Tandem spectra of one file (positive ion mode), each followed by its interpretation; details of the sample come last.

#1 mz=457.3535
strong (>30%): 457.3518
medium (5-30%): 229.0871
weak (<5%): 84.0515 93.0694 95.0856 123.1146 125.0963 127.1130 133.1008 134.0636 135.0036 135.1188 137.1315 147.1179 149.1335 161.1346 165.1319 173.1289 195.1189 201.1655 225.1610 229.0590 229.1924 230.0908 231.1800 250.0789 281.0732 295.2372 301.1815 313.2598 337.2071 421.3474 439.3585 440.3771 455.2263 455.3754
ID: Low-mass fragments fit 133.1008 C10H13+, 125.0963 C8H13O+, 95.0856 C7H11+, 93.0694 C7H9+. Observed at 568 s.

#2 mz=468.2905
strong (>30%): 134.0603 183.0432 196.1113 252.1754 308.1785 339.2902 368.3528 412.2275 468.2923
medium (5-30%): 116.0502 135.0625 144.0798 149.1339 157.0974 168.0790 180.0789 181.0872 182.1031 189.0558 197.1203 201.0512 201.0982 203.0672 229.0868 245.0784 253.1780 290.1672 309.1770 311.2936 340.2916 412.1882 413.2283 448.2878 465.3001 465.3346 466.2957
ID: Neutral losses: C4H8 to 412.2275. Low-mass fragments fit 116.0502 C8H6N+. Observed at 546 s.

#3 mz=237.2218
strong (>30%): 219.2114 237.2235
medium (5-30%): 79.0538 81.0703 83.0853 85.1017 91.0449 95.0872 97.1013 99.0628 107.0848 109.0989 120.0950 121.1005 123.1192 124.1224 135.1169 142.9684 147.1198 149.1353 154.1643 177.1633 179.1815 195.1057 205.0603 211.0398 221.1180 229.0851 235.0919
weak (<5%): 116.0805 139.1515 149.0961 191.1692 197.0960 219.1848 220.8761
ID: Neutral losses: H2O to 219.2114. Candidate ion formulas, none certain: C16H29O+ 0.95. Under C16H29O+: assigned ions: 219.2114 C16H27+, 177.1633 C13H21+, 135.1169 C10H15+, 121.1005 C9H13+, 107.0848 C8H11+, 97.1013 C7H13+, 85.1017 C6H13+, 83.0853 C6H11+, 81.0703 C6H9+, 79.0538 C6H7+. Observed at 547 s.

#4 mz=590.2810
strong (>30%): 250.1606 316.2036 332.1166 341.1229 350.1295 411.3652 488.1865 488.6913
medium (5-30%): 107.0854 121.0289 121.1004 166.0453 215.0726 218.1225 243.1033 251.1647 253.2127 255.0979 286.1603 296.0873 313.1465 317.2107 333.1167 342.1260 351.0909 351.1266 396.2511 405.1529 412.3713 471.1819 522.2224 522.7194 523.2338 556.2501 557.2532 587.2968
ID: Low-mass fragments fit 121.1004 C9H13+, 107.0854 C8H11+. Observed at 554 s.

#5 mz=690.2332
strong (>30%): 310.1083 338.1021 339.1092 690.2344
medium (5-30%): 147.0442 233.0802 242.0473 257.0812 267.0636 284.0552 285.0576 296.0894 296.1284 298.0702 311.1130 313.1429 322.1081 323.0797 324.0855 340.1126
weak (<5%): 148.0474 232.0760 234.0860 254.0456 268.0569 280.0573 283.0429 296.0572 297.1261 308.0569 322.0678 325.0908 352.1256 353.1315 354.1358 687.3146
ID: Candidate ion formulas, none certain: C40H36NO10+ 0.20. Observed at 553 s.

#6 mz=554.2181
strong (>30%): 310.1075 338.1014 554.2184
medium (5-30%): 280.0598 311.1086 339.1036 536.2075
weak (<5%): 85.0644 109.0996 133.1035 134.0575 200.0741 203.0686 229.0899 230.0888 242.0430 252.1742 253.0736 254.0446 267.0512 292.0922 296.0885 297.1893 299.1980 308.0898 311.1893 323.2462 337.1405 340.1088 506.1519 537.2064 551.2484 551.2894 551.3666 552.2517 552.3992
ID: Neutral losses: H2O to 536.2075. Candidate ion formulas, none certain: C28H37NNaO7S+ 0.35. Observed at 547 s.

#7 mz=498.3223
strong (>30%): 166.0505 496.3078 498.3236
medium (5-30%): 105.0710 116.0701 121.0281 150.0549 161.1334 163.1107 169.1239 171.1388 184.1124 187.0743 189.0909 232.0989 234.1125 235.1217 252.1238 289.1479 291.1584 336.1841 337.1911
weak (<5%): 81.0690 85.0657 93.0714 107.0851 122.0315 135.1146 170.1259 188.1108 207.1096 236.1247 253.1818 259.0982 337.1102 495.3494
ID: Low-mass fragments fit 171.1388 C10H19O2+, 161.1334 C12H17+, 116.0701 C5H10NO2+, 107.0851 C8H11+, 85.0657 C5H9O+. Candidate ion formulas, none certain: C27H48NO5S+ 0.14. Observed at 555 s.

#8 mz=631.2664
strong (>30%): 335.1250 [C19H20NaO4+] 403.1890 404.1925
medium (5-30%): 121.0285 [C7H5O2+] 166.0508 173.0940 [C10H14NaO+] 334.1177 336.1264 396.2565 610.3535 611.3487 628.3665
weak (<5%): 89.0587 137.1333 150.0538 155.0856 159.1268 161.1302 187.0759 189.0519 215.1068 232.0984 234.1279 235.1345 251.0647 257.0740 310.1817 313.1476 337.3502 398.2529 403.1272 405.1961 446.1511 500.8252 629.3576 631.2675 [precursor]
ID: Ion C38H40NaO7+, likely [M+Na]+ of C38H40O7; structure open. Class: Coumarins and derivatives. Estimated probability 0.77. Observed at 560 s.
Structure candidates for C38H40O7 [M+Na]+, most likely first: 0.14 C=CC(C)(C)c1cc2c(OC3CC(C)(C)Oc4ccc5ccc(=O)oc5c43)c3c(c(C(C)(C)C=C)c2oc1=O)OC(C)(C)C=C3 (in silico); 0.86 something else

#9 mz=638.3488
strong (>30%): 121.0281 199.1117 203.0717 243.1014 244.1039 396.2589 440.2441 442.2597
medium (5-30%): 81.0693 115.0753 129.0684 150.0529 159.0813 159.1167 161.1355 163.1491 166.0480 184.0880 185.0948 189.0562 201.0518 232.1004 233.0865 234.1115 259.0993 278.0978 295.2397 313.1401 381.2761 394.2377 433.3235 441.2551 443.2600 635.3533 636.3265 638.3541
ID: Low-mass fragments fit 163.1491 C12H19+, 159.1167 C12H15+, 81.0693 C6H9+. Observed at 570 s.

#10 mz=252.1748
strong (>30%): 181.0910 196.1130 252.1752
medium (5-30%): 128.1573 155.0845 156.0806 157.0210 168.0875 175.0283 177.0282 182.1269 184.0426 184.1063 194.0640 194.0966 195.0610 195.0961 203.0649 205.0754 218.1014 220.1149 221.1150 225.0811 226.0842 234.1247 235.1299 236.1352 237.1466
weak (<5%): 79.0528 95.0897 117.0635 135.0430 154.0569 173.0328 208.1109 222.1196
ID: Ion formula C18H22N+; adduct and structure open. A better scan would help confirm this. Observed at 560 s.

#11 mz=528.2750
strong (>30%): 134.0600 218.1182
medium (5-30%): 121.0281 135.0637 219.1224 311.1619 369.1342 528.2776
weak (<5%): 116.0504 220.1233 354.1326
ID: Candidate ion formulas, none certain: C33H38NO5+ 0.39. Observed at 565 s.

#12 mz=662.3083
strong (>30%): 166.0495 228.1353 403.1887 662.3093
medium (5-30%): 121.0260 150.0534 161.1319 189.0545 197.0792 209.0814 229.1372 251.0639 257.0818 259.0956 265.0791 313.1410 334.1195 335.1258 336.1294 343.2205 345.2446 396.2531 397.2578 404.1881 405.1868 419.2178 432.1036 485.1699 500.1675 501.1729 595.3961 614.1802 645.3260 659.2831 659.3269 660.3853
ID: Low-mass fragments fit 161.1319 C12H17+. Observed at 557 s.

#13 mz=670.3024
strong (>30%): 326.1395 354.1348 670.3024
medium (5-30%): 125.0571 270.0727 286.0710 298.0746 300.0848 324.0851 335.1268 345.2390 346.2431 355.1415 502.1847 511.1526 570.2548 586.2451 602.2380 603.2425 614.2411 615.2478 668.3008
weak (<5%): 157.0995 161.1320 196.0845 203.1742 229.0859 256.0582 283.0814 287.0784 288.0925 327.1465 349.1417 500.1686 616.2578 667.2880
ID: Neutral losses: C4H8 to 614.2411, C5H8 to 602.2380. Low-mass fragments fit 161.1320 C12H17+. Observed at 562 s.

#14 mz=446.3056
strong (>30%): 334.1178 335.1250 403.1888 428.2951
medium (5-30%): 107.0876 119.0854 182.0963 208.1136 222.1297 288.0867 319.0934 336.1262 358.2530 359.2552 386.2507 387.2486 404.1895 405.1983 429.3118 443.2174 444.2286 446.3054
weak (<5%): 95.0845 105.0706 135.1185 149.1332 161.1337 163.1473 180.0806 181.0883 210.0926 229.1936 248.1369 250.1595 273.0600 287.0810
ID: Neutral losses: H2O to 428.2951. Low-mass fragments fit 119.0854 C9H11+. Observed at 559 s.

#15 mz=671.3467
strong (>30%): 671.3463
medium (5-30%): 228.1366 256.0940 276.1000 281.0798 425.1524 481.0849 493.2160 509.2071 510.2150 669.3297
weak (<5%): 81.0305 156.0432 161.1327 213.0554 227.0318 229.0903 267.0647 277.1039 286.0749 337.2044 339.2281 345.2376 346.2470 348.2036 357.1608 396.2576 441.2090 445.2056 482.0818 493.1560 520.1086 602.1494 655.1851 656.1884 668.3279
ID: Low-mass fragments fit 161.1327 C12H17+. Candidate ion formulas, none certain: C41H48N2NaO5+ 0.23. Observed at 567 s.

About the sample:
Organism: Citrus sinensis
Acquired on: maXis 4G
Study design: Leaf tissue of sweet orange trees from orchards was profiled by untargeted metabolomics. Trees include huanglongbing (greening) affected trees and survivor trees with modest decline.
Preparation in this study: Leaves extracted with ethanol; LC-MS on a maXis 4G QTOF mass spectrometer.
Method: maXis 4G LC-MS
Extract: ethanol
Material: leaf
Dataset: UCR citrus survivor study orchard samples 2018
Keywords: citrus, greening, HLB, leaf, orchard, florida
